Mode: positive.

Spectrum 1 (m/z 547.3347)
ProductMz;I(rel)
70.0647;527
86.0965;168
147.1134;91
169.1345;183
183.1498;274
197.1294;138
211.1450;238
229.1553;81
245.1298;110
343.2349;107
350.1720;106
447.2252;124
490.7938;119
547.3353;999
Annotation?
Low-mass fragments fit 86.0965 C5H12N+, 70.0647 C4H8N+. No formula scored well. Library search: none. Observed at 3.7 min.

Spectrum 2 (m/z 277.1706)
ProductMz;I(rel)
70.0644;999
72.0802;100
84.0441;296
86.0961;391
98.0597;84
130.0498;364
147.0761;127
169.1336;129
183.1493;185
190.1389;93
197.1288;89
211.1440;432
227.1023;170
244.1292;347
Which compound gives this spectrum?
Low-mass fragments fit 169.1336 C9H17N2O+, 86.0961 C5H12N+, 84.0441 C4H6NO+, 72.0802 C4H10N+, 70.0644 C4H8N+. No formula scored well. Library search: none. Observed at 3.2 min.

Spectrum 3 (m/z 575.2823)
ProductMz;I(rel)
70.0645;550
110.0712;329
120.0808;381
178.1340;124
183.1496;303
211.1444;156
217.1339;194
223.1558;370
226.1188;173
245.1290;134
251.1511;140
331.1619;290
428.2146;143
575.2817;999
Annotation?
[M+H]+ of C27H38N6O8; probably NC(=O)CCC(NC(=O)C1CCCN1C(=O)C1CCCN1C(=O)C(N)Cc1ccccc1)C(=O)NC(CO)C(=O)O or a near isomer. Observed at 3.3 min.
Ranked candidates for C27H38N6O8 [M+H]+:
  NC(=O)CCC(NC(=O)C1CCCN1C(=O)C1CCCN1C(=O)C(N)Cc1ccccc1)C(=O)NC(CO)C(=O)O (0.75)
  other (0.25)
Annotated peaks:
  70.0645 C4H8N+
  110.0712 C5H8N3+
  120.0808 C8H10N+
  178.1340 C10H16N3+
  211.1444 C11H19N2O2+
  217.1339 C13H17N2O+
  223.1558 C11H19N4O+
  226.1188 C10H16N3O3+
  245.1290 C14H17N2O2+
  251.1511 C12H19N4O2+
  331.1619 C13H23N4O6+
  428.2146 C18H30N5O7+
  575.2817 precursor

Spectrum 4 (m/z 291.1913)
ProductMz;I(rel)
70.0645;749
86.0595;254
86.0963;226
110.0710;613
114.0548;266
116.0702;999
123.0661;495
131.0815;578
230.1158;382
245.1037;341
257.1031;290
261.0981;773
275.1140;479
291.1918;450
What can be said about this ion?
Likely formula C13H26N2O5 ([M+H]+, ion C13H27N2O5+). Observed at 3.5 min.
Annotated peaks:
  70.0645 C4H8N+
  86.0595 C4H8NO+
  86.0963 C5H12N+
  114.0548 C5H8NO2+
  116.0702 C5H10NO2+
  123.0661 C4H11O4+
  131.0815 C5H11N2O2+
  291.1918 precursor

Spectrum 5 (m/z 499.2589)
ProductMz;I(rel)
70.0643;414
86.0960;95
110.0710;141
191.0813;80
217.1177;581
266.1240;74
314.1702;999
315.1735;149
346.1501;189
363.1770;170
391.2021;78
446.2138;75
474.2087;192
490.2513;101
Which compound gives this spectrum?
Low-mass fragments fit 110.0710 C5H8N3+, 86.0960 C5H12N+, 70.0643 C4H8N+. No formula scored well. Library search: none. Observed at 3.5 min.

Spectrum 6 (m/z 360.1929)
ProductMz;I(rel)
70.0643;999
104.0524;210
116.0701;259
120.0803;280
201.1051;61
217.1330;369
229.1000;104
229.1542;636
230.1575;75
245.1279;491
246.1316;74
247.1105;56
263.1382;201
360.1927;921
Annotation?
Low-mass fragments fit 120.0803 C8H10N+, 116.0701 C5H10NO2+. No formula scored well. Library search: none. Observed at 2.8 min.

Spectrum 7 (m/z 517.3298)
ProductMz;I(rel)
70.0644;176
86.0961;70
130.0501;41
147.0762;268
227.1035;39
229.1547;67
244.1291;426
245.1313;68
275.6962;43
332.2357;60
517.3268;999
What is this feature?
Low-mass fragments fit 147.0762 C5H11N2O3+, 130.0501 C5H8NO3+, 86.0961 C5H12N+, 70.0644 C4H8N+. No formula scored well. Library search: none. Observed at 3.2 min.

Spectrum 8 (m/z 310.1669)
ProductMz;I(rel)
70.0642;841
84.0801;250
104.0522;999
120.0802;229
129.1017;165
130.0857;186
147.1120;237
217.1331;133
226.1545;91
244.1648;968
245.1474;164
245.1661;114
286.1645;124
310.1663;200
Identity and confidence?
Low-mass fragments fit 120.0802 C8H10N+, 84.0801 C5H10N+. No formula scored well. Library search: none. Observed at 2.8 min.

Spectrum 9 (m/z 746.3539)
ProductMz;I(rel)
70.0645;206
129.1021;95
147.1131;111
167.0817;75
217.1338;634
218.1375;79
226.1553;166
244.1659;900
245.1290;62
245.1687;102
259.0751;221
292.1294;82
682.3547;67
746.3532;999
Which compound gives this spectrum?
Likely formula C35H51N7O9S ([M+H]+, ion C35H52N7O9S+). Observed at 3.4 min.
Ranked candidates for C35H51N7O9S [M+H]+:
  CS(=O)CCC(NC(=O)C1CCC(=O)N1)C(=O)N1CCCC1C(=O)NC(Cc1ccccc1)C(=O)N1CCCC1C(=O)NC(CCCCN)C(=O)O (in silico) (0.20)
  other (0.80)
Annotated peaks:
  70.0645 C4H8N+
  129.1021 C6H13N2O+
  147.1131 C6H15N2O2+
  167.0817 C8H11N2O2+
  217.1338 C13H17N2O+
  226.1553 C11H20N3O2+
  244.1659 C11H22N3O3+
  245.1290 C14H17N2O2+
  682.3547 C34H48N7O8+ (CH4OS lost)
  746.3532 precursor

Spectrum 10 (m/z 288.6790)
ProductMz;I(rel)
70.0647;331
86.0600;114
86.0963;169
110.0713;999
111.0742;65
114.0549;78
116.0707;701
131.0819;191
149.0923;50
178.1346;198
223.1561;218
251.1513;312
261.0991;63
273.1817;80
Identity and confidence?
Low-mass fragments fit 86.0963 C5H12N+, 86.0600 C4H8NO+, 70.0647 C4H8N+. No formula scored well. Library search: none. Observed at 3.7 min.

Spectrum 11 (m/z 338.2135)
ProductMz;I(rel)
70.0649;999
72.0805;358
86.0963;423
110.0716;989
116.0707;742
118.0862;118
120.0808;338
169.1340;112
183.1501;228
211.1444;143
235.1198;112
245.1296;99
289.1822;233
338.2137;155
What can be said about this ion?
Low-mass fragments fit 120.0808 C8H10N+, 118.0862 C5H12NO2+, 116.0707 C5H10NO2+, 86.0963 C5H12N+, 72.0805 C4H10N+, 70.0649 C4H8N+. No formula scored well. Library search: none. Observed at 3.7 min.

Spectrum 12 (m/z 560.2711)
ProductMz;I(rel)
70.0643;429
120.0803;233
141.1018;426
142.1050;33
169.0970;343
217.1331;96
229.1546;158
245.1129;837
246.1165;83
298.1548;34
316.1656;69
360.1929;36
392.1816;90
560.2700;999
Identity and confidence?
[M+H]+ of C27H37N5O8; probably CC(N)C(=O)N1CCCC1C(=O)NC(Cc1ccccc1)C(=O)N1CCCC1C(=O)NC(CCC(=O)O)C(=O)O or a near isomer. Observed at 3.4 min.
Ranked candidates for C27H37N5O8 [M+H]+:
  CC(N)C(=O)N1CCCC1C(=O)NC(Cc1ccccc1)C(=O)N1CCCC1C(=O)NC(CCC(=O)O)C(=O)O (0.76)
  other (0.24)
Annotated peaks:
  70.0643 C4H8N+
  120.0803 C8H10N+
  141.1018 C7H13N2O+
  169.0970 C8H13N2O2+
  217.1331 C13H17N2O+
  229.1546 C11H21N2O3+
  245.1129 C10H17N2O5+
  298.1548 C17H20N3O2+
  316.1656 C17H22N3O3+
  360.1929 C19H26N3O4+
  392.1816 C19H26N3O6+
  560.2700 precursor

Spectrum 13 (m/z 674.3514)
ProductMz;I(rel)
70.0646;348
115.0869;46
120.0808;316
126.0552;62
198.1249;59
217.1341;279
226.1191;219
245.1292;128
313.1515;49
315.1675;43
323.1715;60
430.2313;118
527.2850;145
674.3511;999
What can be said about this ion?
[M+H]+ of C32H47N7O9; probably CC(C)C(NC(=O)C(CO)NC(=O)C(CCC(N)=O)NC(=O)C1CCCN1C(=O)C1CCCN1C(=O)C(N)Cc1ccccc1)C(=O)O or a near isomer. Observed at 3.7 min.
Ranked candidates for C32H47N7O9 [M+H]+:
  CC(C)C(NC(=O)C(CO)NC(=O)C(CCC(N)=O)NC(=O)C1CCCN1C(=O)C1CCCN1C(=O)C(N)Cc1ccccc1)C(=O)O (0.77)
  other (0.23)
Annotated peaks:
  70.0646 C4H8N+
  115.0869 C5H11N2O+
  120.0808 C8H10N+
  126.0552 C6H8NO2+
  217.1341 C13H17N2O+
  226.1191 C10H16N3O3+
  245.1292 C14H17N2O2+
  313.1515 C13H21N4O5+
  674.3511 precursor

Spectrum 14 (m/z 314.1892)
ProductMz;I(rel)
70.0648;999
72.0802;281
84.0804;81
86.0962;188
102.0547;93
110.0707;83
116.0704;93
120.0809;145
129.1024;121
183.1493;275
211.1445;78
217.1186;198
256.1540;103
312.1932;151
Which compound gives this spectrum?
Low-mass fragments fit 129.1024 C6H13N2O+, 120.0809 C8H10N+, 116.0704 C5H10NO2+, 110.0707 C5H8N3+, 102.0547 C4H8NO2+, 86.0962 C5H12N+, 84.0804 C5H10N+, 72.0802 C4H10N+, 70.0648 C4H8N+. Tentative formulas, best first: C23H24N+ (score 0.11, explains 36%); C15H28N3O2S+ (score 0.10, explains 67%). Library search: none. Observed at 2.9 min.

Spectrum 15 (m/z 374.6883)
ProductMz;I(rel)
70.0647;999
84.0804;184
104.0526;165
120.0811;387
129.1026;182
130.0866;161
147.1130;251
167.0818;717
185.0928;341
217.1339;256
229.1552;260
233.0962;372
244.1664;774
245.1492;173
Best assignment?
Low-mass fragments fit 147.1130 C6H15N2O2+, 130.0866 C6H12NO2+, 129.1026 C6H13N2O+, 120.0811 C8H10N+, 84.0804 C5H10N+, 70.0647 C4H8N+. No formula scored well. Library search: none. Observed at 3.7 min.

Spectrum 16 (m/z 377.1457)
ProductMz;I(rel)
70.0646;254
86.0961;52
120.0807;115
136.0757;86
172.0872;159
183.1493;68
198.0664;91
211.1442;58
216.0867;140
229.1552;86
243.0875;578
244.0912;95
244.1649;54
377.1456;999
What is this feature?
Likely Riboflavin, Cc1cc2nc3c(=O)[nH]c(=O)nc-3n(CC(O)C(O)C(O)CO)c2cc1C (C17H20N4O6, [M+H]+). Observed at 3.5 min.
Ranked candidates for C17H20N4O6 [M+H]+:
  Riboflavin, Cc1cc2nc3c(=O)[nH]c(=O)nc-3n(CC(O)C(O)C(O)CO)c2cc1C (0.81)
  Cc1cc2nc3[nH]c(=O)n(CC(O)C(O)C(O)CO)c(=O)c3nc2cc1C (0.03)
  Cc1cccc2c1nc1c(=O)n(C)c(=O)nc-1n2CC(O)C(O)C(O)CO (0.03)
  other (0.13)
Annotated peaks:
  70.0646 C4H8N+
  86.0961 C5H12N+
  120.0807 C8H10N+
  136.0757 C8H10NO+
  172.0872 C10H10N3+
  198.0664 C11H8N3O+
  216.0867 C9H14NO5+
  377.1456 precursor

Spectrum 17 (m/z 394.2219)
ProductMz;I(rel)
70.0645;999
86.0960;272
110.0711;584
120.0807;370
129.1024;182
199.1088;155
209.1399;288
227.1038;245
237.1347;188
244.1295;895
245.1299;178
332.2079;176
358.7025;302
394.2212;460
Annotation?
Low-mass fragments fit 129.1024 C6H13N2O+, 120.0807 C8H10N+, 110.0711 C5H8N3+, 86.0960 C5H12N+, 70.0645 C4H8N+. No formula scored well. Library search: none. Observed at 3.5 min.

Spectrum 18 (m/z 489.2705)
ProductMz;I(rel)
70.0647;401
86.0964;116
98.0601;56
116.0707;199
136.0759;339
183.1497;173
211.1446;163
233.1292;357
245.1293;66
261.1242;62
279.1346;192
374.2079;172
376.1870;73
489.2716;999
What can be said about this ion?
Tentatively CC(C)CC(N)C(=O)N1CCCC1C(=O)NC(Cc1ccc(O)cc1)C(=O)N1CCCC1C(=O)O or a related isomer (C25H36N4O6, [M+H]+). Observed at 3.7 min.
Ranked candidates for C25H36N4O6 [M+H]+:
  CC(C)CC(N)C(=O)N1CCCC1C(=O)NC(Cc1ccc(O)cc1)C(=O)N1CCCC1C(=O)O (0.11)
  other (0.89)
Annotated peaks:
  70.0647 C4H8N+
  86.0964 C5H12N+
  98.0601 C5H8NO+
  116.0707 C5H10NO2+
  136.0759 C8H10NO+
  211.1446 C11H19N2O2+
  233.1292 C13H17N2O2+
  245.1293 C14H17N2O2+
  261.1242 C14H17N2O3+
  279.1346 C14H19N2O4+
  374.2079 C20H28N3O4+
  376.1870 C19H26N3O5+
  489.2716 precursor

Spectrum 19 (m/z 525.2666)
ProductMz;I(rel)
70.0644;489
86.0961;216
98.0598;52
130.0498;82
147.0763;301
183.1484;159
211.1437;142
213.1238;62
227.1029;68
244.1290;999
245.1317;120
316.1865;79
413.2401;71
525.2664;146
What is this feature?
Likely formula C23H36N6O8 ([M+H]+, ion C23H37N6O8+). Observed at 3.4 min.
Ranked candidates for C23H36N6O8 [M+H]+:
  CC(C)CC(NC(=O)CNC(=O)C1CCC(=O)N1)C(=O)N1CCCC1C(=O)NC(CCC(N)=O)C(=O)O (in silico) (0.09)
  CCC(C)C(NC(=O)CNC(=O)C1CCC(=O)N1)C(=O)N1CCCC1C(=O)NC(CCC(N)=O)C(=O)O (in silico) (0.04)
  other (0.87)
Annotated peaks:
  70.0644 C4H8N+
  86.0961 C5H12N+
  98.0598 C5H8NO+
  130.0498 C5H8NO3+
  147.0763 C5H11N2O3+
  211.1437 C11H19N2O2+
  213.1238 C10H17N2O3+
  244.1290 C10H18N3O4+
  316.1865 C14H26N3O5+
  413.2401 C19H33N4O6+
  525.2664 precursor

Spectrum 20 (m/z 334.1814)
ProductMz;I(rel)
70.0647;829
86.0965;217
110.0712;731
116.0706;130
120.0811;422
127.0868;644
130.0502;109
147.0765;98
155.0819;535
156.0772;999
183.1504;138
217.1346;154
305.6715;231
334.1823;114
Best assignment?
Low-mass fragments fit 147.0765 C5H11N2O3+, 130.0502 C5H8NO3+, 127.0868 C6H11N2O+, 120.0811 C8H10N+, 116.0706 C5H10NO2+, 110.0712 C5H8N3+, 86.0965 C5H12N+, 70.0647 C4H8N+. No formula scored well. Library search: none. Observed at 3.6 min.

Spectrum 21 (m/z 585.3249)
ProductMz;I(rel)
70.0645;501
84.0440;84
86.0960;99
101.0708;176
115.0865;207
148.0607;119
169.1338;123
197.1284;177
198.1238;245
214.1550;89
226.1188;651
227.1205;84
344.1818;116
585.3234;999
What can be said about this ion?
Tentatively CC(C)CC(NC(=O)C(CCC(N)=O)NC(=O)C1CCCN1C(=O)C(N)C(C)C)C(=O)NC(CCC(=O)O)C(=O)O or a related isomer (C26H44N6O9, [M+H]+). Class: Polypeptides. Observed at 3.1 min.
Ranked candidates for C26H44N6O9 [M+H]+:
  CC(C)CC(NC(=O)C(CCC(N)=O)NC(=O)C1CCCN1C(=O)C(N)C(C)C)C(=O)NC(CCC(=O)O)C(=O)O (0.14)
  other (0.86)
Annotated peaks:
  70.0645 C4H8N+
  84.0440 C4H6NO+
  86.0960 C5H12N+
  101.0708 C4H9N2O+
  115.0865 C5H11N2O+
  148.0607 C5H10NO4+
  169.1338 C9H17N2O+
  197.1284 C10H17N2O2+
  198.1238 C9H16N3O2+
  214.1550 C10H20N3O2+
  226.1188 C10H16N3O3+
  344.1818 C15H26N3O6+
  585.3234 precursor

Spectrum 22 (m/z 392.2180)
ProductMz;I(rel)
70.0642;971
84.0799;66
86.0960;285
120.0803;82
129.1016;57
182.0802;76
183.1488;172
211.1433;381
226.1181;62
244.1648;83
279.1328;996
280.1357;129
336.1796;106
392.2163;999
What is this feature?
Tentatively Ile-Pro-Tyr, CCC(C)C(N)C(=O)N1CCCC1C(=O)NC(Cc1ccc(O)cc1)C(=O)O or a related isomer (C20H29N3O5, [M+H]+). Observed at 2.8 min.
Ranked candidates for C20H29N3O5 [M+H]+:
  Ile-Pro-Tyr, CCC(C)C(N)C(=O)N1CCCC1C(=O)NC(Cc1ccc(O)cc1)C(=O)O (0.29)
  Leu-Pro-Tyr, CC(C)CC(N)C(=O)N1CCCC1C(=O)NC(Cc1ccc(O)cc1)C(=O)O (0.15)
  other (0.56)
Annotated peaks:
  70.0642 C4H8N+
  84.0799 C5H10N+
  86.0960 C5H12N+
  120.0803 C8H10N+
  129.1016 C6H13N2O+
  182.0802 C9H12NO3+
  211.1433 C11H19N2O2+
  226.1181 C10H16N3O3+
  244.1648 C11H22N3O3+
  279.1328 C14H19N2O4+
  336.1796 C18H26NO5+ (C2H4N2 lost)
  392.2163 precursor

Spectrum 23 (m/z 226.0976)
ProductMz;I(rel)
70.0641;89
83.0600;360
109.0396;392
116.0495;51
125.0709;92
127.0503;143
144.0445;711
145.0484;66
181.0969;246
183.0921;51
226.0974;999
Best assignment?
Likely formula C13H11N3O ([M+H]+, ion C13H12N3O+). A better scan would help confirm this. Observed at 2.9 min.
Annotated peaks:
  83.0600 C4H7N2+
  109.0396 C5H5N2O+
  116.0495 C8H6N+
  144.0445 C9H6NO+ (C4H6N2 lost)
  183.0921 C12H11N2+ (HNCO lost)
  226.0974 precursor

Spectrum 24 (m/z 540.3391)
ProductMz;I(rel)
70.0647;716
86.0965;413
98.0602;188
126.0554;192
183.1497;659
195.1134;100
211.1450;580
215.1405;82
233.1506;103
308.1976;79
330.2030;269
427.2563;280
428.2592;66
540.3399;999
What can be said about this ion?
Tentatively CCC(C)C(N)C(=O)N1CCCC1C(=O)N1CCCC1C(=O)NC(CC(C)C)C(=O)NC(C(=O)O)C(C)O or a related isomer (C26H45N5O7, [M+H]+). Observed at 3.8 min.
Ranked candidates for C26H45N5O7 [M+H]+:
  CCC(C)C(N)C(=O)N1CCCC1C(=O)N1CCCC1C(=O)NC(CC(C)C)C(=O)NC(C(=O)O)C(C)O (0.28)
  CCC(C)C(N)C(=O)N1CCCC1C(=O)N1CCCC1C(=O)NC(C(=O)NC(C(=O)O)C(C)O)C(C)CC (in silico) (0.03)
  CC(C)CC(N)C(=O)N1CCCC1C(=O)N1CCCC1C(=O)NC(CC(C)C)C(=O)NC(C(=O)O)C(C)O (in silico) (0.03)
  other (0.66)
Annotated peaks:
  70.0647 C4H8N+
  86.0965 C5H12N+
  98.0602 C5H8NO+
  126.0554 C6H8NO2+
  195.1134 C10H15N2O2+
  211.1450 C11H19N2O2+
  233.1506 C10H21N2O4+
  308.1976 C16H26N3O3+
  330.2030 C15H28N3O5+
  427.2563 C20H35N4O6+
  540.3399 precursor

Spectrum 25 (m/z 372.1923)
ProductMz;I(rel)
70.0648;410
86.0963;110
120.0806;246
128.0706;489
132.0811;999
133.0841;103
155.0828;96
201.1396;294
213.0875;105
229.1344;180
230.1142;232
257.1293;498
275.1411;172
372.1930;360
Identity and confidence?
Likely formula C20H25N3O4 ([M+H]+, ion C20H26N3O4+). Observed at 3.8 min.
Annotated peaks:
  70.0648 C4H8N+
  86.0963 C5H12N+
  120.0806 C8H10N+
  128.0706 C6H10NO2+
  132.0811 C9H10N+
  201.1396 C13H17N2+
  213.0875 C9H13N2O4+
  229.1344 C14H17N2O+
  230.1142 C9H16N3O4+
  257.1293 C15H17N2O2+
  275.1411 C18H17N3+•
  372.1930 precursor

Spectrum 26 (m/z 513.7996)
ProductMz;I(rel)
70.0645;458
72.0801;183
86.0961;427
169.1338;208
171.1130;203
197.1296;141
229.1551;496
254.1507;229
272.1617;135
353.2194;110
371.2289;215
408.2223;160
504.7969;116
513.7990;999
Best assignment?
Low-mass fragments fit 171.1130 C8H15N2O2+, 169.1338 C9H17N2O+, 86.0961 C5H12N+, 72.0801 C4H10N+, 70.0645 C4H8N+. No formula scored well. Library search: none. Observed at 3.5 min.

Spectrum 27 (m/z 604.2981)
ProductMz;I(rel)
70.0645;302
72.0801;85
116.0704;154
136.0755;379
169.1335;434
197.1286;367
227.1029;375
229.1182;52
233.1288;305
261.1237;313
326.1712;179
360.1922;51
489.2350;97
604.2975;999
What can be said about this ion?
[M+H]+ of C29H41N5O9; probably beta-casochemotide-1, CC(C)C(NC(=O)C1CCCN1C(=O)C(N)Cc1ccc(O)cc1)C(=O)NC(CCC(=O)O)C(=O)N1CCCC1C(=O)O or a near isomer. Observed at 3.3 min.
Ranked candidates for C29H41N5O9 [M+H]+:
  beta-casochemotide-1, CC(C)C(NC(=O)C1CCCN1C(=O)C(N)Cc1ccc(O)cc1)C(=O)NC(CCC(=O)O)C(=O)N1CCCC1C(=O)O (0.75)
  other (0.25)
Annotated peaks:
  70.0645 C4H8N+
  72.0801 C4H10N+
  116.0704 C5H10NO2+
  136.0755 C8H10NO+
  169.1335 C9H17N2O+
  197.1286 C10H17N2O2+
  227.1029 C10H15N2O4+
  229.1182 C10H17N2O4+
  233.1288 C13H17N2O2+
  261.1237 C14H17N2O3+
  326.1712 C15H24N3O5+
  360.1922 C19H26N3O4+
  489.2350 C24H33N4O7+
  604.2975 precursor

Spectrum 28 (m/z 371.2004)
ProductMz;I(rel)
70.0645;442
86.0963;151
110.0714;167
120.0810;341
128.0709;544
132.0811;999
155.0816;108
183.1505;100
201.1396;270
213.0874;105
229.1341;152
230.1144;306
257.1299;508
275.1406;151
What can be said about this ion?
Low-mass fragments fit 155.0816 C7H11N2O2+, 132.0811 C9H10N+, 128.0709 C6H10NO2+, 120.0810 C8H10N+, 86.0963 C5H12N+, 70.0645 C4H8N+. No formula scored well. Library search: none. Observed at 3.8 min.

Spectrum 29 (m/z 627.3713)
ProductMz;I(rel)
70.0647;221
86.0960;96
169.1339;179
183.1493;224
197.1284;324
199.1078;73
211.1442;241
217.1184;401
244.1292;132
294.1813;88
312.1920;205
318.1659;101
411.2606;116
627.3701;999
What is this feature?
Tentatively CCC(C)C(NC(=O)C1CCCN1C(=O)C(N)C(C)C)C(=O)NC(C(=O)N1CCCC1C(=O)NC(C(=O)O)C(C)O)C(C)O or a related isomer (C29H50N6O9, [M+H]+). Observed at 2.9 min.
Ranked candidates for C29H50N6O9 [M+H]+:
  CCC(C)C(NC(=O)C1CCCN1C(=O)C(N)C(C)C)C(=O)NC(C(=O)N1CCCC1C(=O)NC(C(=O)O)C(C)O)C(C)O (0.12)
  CC(C)CC(NC(=O)C1CCCN1C(=O)C(N)C(C)C)C(=O)NC(C(=O)N1CCCC1C(=O)NC(C(=O)O)C(C)O)C(C)O (in silico) (0.03)
  other (0.85)
Annotated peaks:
  70.0647 C4H8N+
  86.0960 C5H12N+
  169.1339 C9H17N2O+
  197.1284 C10H17N2O2+
  199.1078 C9H15N2O3+
  211.1442 C11H19N2O2+
  217.1184 C9H17N2O4+
  244.1292 C10H18N3O4+
  294.1813 C15H24N3O3+
  312.1920 C15H26N3O4+
  318.1659 C13H24N3O6+
  627.3701 precursor

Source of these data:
Organism: Burkholderia
MS platform: impact
Medium: LB
Extract: solid-phase extraction
Time: 48 h
Strain: Burkholderia ambifaria H14274
Data set: Burkholderia trimethoprim LB
Accession: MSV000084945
